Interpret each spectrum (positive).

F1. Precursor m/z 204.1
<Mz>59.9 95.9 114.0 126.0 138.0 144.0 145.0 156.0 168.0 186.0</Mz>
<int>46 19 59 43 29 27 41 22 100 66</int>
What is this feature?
Best ion formula, uncertain: C8H14NO5+. The call may need more than this one scan. tR 766 s. Collision energy 35.

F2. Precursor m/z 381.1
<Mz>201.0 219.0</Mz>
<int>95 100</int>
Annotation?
Best ion formula, uncertain: C12H22KO11+. This ion alone may not settle the call. tR 789 s. Collision energy 35.

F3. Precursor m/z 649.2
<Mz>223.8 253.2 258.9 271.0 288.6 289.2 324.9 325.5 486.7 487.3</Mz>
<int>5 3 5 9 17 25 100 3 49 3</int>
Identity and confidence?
Best ion formula, uncertain: C24H41O20+. This scan alone may not settle the call. tR 784 s. Collision energy 35.

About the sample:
Listed for the study as a whole: Petroselinum crispum, blank sample
Acquired on: LTQ-FT (Thermo Fisher Scientific)
Run details: tissue: shoot; cultivar: Paramount; organism: Petroselinum crispum; treatment: greenhouse grown, 15N labeled
Dataset: LC-MS analysis of parsley
Repository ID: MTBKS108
